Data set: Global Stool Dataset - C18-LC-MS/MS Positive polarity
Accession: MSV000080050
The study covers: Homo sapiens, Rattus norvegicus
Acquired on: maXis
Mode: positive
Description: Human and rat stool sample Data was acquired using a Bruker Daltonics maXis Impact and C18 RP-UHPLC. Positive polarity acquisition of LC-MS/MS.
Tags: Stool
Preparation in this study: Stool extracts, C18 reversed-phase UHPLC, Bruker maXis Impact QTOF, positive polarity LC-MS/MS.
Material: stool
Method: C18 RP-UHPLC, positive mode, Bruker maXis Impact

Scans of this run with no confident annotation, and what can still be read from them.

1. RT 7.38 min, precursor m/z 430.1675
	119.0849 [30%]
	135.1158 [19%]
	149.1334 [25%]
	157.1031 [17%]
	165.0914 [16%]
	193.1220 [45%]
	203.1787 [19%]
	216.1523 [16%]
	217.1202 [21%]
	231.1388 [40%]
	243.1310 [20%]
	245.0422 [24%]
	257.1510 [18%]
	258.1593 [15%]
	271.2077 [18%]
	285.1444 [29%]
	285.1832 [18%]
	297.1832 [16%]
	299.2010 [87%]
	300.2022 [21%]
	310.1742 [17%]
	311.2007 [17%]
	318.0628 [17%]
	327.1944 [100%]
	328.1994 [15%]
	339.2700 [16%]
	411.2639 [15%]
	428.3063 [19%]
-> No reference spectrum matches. Formula: undetermined. Small ions: 165.0914 C10H13O2+, 135.1158 C10H15+, 119.0849 C9H11+.

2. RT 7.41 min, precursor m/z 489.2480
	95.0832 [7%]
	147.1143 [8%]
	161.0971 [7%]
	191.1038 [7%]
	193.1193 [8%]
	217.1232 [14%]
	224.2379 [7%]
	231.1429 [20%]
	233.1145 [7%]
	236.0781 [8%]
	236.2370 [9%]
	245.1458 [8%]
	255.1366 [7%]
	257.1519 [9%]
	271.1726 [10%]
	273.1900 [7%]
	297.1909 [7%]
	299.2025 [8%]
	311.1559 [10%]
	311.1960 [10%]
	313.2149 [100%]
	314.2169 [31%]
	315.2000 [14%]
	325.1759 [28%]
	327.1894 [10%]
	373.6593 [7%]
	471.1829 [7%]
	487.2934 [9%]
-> Best ion formula, uncertain: C27H37O8+. A better scan would help confirm this.

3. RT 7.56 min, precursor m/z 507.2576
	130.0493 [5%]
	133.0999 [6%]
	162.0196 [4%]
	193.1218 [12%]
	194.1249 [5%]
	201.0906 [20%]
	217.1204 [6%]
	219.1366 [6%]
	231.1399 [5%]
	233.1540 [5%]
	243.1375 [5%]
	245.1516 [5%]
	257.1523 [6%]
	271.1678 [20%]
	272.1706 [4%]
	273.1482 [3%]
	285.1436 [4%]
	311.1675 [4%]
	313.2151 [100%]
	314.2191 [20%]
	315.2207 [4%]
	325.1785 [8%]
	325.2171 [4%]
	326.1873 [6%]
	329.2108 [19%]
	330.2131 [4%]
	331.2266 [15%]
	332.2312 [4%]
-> Best ion formula, uncertain: C27H39O9+. Estimated probability 0.66.
